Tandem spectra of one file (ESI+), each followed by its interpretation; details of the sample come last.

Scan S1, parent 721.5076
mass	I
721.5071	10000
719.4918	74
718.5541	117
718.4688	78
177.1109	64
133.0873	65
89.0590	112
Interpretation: Best ion formula, uncertain: C36H74NaO12+. This ion alone may not settle the call. RT 409 s.

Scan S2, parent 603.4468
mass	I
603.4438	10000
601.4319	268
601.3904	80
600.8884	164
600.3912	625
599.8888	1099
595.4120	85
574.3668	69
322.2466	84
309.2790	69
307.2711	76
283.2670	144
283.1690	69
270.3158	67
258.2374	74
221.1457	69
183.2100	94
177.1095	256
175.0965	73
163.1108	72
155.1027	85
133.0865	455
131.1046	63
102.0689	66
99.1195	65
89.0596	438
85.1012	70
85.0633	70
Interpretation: By mass alone: 89.0596 C4H9O2+, 85.1012 C6H13+. Often a marker: 89.0596 (polyethylene glycol unit); isomers are possible. RT 409 s.

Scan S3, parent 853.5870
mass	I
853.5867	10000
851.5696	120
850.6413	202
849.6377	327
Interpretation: Best ion formula, uncertain: C42H86NaO15+. This ion alone may not settle the call. RT 410 s.

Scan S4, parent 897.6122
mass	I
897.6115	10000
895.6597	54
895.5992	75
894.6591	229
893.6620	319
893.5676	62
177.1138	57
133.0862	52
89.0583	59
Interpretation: Best ion formula, uncertain: C44H90NaO16+. This ion alone may not settle the call. RT 410 s.

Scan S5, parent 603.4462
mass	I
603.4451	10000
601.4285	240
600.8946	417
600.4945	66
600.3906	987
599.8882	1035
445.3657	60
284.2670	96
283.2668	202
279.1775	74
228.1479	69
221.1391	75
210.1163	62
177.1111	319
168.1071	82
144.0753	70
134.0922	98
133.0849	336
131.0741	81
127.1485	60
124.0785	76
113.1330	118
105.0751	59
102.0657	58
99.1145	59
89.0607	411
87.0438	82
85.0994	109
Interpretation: By mass alone: 127.1485 C9H19+, 113.1330 C8H17+, 102.0657 C3H8N3O+, 87.0438 C4H7O2+. RT 410 s.

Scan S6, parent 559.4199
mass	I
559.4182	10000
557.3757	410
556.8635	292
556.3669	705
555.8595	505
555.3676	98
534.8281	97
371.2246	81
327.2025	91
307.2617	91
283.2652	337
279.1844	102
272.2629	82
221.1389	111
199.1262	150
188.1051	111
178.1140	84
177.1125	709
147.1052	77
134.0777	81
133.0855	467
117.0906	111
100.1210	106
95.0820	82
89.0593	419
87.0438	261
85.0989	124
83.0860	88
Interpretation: By mass alone: 89.0593 C4H9O2+, 87.0438 C4H7O2+, 83.0860 C6H11+. Often a marker: 89.0593 (polyethylene glycol unit); isomers are possible. RT 411 s.

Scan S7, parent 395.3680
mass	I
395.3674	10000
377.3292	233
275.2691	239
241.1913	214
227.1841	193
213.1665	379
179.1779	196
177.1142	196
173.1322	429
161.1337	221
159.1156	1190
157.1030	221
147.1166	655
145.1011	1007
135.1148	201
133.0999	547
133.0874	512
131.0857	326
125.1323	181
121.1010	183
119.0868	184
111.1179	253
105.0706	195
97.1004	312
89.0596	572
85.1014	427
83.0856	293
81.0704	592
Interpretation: The ion is C29H47+. This scan alone may not settle the call. RT 411 s.

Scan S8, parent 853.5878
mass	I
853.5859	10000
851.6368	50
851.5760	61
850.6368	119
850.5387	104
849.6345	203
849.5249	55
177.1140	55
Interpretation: Best ion formula, uncertain: C42H86NaO15+. This ion alone may not settle the call. RT 411 s.

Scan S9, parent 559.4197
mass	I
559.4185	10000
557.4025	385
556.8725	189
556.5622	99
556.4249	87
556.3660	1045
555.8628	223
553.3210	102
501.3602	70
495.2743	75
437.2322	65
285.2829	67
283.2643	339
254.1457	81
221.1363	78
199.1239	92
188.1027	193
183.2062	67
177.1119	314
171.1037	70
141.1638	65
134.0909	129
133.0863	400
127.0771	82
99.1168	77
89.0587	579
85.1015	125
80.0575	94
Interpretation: By mass alone: 141.1638 C10H21+, 99.1168 C7H15+, 85.1015 C6H13+. RT 412 s.

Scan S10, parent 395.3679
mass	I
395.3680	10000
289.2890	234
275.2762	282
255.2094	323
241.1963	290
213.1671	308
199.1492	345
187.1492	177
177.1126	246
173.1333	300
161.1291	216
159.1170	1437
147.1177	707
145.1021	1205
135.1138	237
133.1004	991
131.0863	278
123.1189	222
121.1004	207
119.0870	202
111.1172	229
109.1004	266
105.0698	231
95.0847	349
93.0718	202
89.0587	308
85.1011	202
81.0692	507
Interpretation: Best ion formula, uncertain: C29H47+. RT 413 s.
Ranked candidates: Ikshusterol, CCC(CCC(C)C1CCC2C3C(O)C=C4CC(O)CCC4(C)C3CCC12C)C(C)C as [M+H-2H2O]+ (19%); Stigmast-4-ene-3,6-diol, CCC(CCC(C)C1CCC2C3CC(O)C4=CC(O)CCC4(C)C3CCC12C)C(C)C as [M+H-2H2O]+ (4%); CCC(CCC(C)C1CCC2C3C=CC4=CC=CCC4(C)C3CCC12C)C(C)C as [M+H]+ (4%); not listed (73%)
Peak formulas, by exact mass: 395.3680 precursor; 289.2890 C21H37+; 199.1492 C15H19+; 187.1492 C14H19+; 173.1333 C13H17+; 159.1170 C12H15+; 147.1177 C11H15+; 145.1021 C11H13+; 131.0863 C10H11+; 121.1004 C9H13+; 111.1172 C8H15+; 109.1004 C8H13+; 105.0698 C8H9+; 95.0847 C7H11+; 85.1011 C6H13+; 81.0692 C6H9+

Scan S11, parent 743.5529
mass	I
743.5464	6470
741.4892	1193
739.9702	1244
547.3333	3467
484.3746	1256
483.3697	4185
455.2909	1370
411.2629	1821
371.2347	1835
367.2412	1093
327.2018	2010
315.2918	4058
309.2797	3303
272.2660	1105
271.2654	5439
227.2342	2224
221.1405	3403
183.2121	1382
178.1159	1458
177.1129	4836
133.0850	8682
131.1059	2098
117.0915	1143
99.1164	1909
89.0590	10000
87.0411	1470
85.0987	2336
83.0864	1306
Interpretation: By mass alone: 117.0915 C6H13O2+, 99.1164 C7H15+. RT 413 s.

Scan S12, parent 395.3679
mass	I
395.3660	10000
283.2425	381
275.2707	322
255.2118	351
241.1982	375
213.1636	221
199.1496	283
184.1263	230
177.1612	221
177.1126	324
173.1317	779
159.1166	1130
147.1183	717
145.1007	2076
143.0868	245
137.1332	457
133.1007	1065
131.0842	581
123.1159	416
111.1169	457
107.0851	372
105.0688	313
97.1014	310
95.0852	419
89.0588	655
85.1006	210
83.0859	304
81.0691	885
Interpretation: Best ion formula, uncertain: C29H47+. Class: Steroids and steroid derivatives. RT 414 s.
Ranked candidates: Ikshusterol, CCC(CCC(C)C1CCC2C3C(O)C=C4CC(O)CCC4(C)C3CCC12C)C(C)C as [M+H-2H2O]+ (19%); Stigmast-4-ene-3,6-diol, CCC(CCC(C)C1CCC2C3CC(O)C4=CC(O)CCC4(C)C3CCC12C)C(C)C as [M+H-2H2O]+ (4%); CCC(CCC(C)C1CCC2C3C=CC4=CC=CCC4(C)C3CCC12C)C(C)C as [M+H]+ (4%); not listed (73%)
Peak formulas, by exact mass: 395.3660 precursor; 283.2425 C21H31+; 255.2118 C19H27+; 213.1636 C16H21+; 173.1317 C13H17+; 159.1166 C12H15+; 145.1007 C11H13+; 137.1332 C10H17+; 123.1159 C9H15+; 111.1169 C8H15+; 107.0851 C8H11+; 97.1014 C7H13+; 95.0852 C7H11+; 85.1006 C6H13+; 83.0859 C6H11+; 81.0691 C6H9+

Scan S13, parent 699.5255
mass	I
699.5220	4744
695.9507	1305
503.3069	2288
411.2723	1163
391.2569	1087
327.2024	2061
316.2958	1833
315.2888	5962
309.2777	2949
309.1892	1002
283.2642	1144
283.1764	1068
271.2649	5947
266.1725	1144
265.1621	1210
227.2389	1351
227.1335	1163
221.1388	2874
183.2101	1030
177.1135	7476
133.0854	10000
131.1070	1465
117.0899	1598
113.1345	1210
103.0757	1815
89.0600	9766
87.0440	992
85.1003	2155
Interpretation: Ion C36H75O12+, likely [M+H]+ of C36H74O12; structure open. RT 414 s.
Ranked candidates for C36H74O12 [M+H]+: CCCCCCCCCCCCCCOCCOCCOCCOCCOCCOCCOCCOCCOCCOCCOCCO (20%); CCCCCCCCCCCCCOCCOCCOCCOCC(C)OCCOCCOCCOCCOCCOCCOCCO (in silico) (5%); not listed (75%)
Peak formulas, by exact mass: 699.5220 precursor; 503.3069 C22H47O12+; 327.2024 C14H31O8+; 315.2888 C19H39O3+; 309.2777 C20H37O2+; 283.2642 C18H35O2+; 283.1764 C12H27O7+; 221.1388 C10H21O5+; 183.2101 C13H27+; 131.1070 C7H15O2+; 103.0757 C5H11O2+; 89.0600 C4H9O2+; 87.0440 C4H7O2+; 85.1003 C6H13+

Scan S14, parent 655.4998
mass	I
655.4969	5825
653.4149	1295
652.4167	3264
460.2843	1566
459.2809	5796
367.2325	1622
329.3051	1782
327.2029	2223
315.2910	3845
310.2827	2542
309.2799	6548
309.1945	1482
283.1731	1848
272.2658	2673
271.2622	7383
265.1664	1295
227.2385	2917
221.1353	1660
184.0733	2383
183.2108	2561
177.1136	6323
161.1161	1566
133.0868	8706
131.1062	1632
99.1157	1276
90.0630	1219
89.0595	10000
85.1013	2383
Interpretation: Ion C34H71O11+, likely [M+H]+ of C34H70O11; structure open. RT 417 s.
Peak formulas, by exact mass: 655.4969 precursor; 459.2809 C20H43O11+; 367.2325 C17H35O8+; 329.3051 C20H41O3+; 327.2029 C14H31O8+; 309.2799 C20H37O2+; 184.0733 C9H12O4+•; 183.2108 C13H27+; 131.1062 C7H15O2+; 89.0595 C4H9O2+; 85.1013 C6H13+

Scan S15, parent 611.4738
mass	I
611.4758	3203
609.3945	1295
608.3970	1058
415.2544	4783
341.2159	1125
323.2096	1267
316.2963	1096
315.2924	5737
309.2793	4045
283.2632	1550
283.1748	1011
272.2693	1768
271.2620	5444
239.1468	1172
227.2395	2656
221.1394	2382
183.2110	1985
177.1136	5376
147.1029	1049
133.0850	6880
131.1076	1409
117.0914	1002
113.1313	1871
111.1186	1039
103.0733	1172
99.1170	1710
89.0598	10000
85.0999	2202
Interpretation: Best ion formula, uncertain: C32H67O10+. This scan alone may not settle the call. RT 417 s.

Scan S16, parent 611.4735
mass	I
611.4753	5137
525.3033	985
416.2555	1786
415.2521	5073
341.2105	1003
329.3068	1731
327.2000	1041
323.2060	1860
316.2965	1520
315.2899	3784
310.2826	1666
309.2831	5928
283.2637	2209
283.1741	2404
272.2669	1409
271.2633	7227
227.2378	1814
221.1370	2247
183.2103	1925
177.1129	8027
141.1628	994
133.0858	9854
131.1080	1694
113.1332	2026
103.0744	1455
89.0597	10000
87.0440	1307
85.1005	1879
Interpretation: Ion C32H67O10+, likely [M+H]+ of C32H66O10; structure open. RT 418 s.
Ranked candidates for C32H66O10 [M+H]+: CCCCCCCCCCCCCCOCCOCCOCCOCCOCCOCCOCCOCCOCCO (21%); not listed (79%)
Peak formulas, by exact mass: 611.4753 precursor; 323.2060 C15H31O7+; 315.2899 C19H39O3+; 283.2637 C18H35O2+; 271.2633 C17H35O2+; 227.2378 C15H31O+; 183.2103 C13H27+; 177.1129 C8H17O4+; 113.1332 C8H17+; 89.0597 C4H9O2+; 87.0440 C4H7O2+; 85.1005 C6H13+

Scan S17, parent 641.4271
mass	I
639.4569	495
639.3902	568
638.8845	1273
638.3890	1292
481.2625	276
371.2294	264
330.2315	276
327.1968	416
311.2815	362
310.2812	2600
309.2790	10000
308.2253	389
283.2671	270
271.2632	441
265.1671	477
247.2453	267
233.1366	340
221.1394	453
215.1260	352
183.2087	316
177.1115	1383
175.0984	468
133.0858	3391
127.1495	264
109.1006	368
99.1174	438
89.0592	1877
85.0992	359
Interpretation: Best ion formula, uncertain: C35H61O10+. RT 420 s.
Peak formulas, by exact mass: 327.1968 C21H27O3+; 309.2790 C20H37O2+; 271.2632 C17H35O2+; 99.1174 C7H15+

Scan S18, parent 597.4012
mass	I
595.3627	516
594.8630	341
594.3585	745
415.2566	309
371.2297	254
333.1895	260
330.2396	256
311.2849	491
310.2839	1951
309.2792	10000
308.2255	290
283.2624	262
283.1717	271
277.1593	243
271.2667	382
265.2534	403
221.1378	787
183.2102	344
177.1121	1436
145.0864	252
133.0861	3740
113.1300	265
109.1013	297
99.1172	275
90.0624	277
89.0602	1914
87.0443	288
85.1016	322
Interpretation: By mass alone: 89.0602 C4H9O2+. Often a marker: 89.0602 (polyethylene glycol unit); isomers are possible. RT 421 s.

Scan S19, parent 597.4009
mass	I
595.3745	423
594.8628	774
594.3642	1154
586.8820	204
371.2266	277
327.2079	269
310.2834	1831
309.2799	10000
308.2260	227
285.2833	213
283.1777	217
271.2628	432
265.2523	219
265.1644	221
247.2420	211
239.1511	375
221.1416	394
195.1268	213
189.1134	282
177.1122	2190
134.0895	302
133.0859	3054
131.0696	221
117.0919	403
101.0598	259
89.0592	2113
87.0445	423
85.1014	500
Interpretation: By mass alone: 89.0592 C4H9O2+, 85.1014 C6H13+. Often a marker: 89.0592 (polyethylene glycol unit); isomers are possible. RT 422 s.
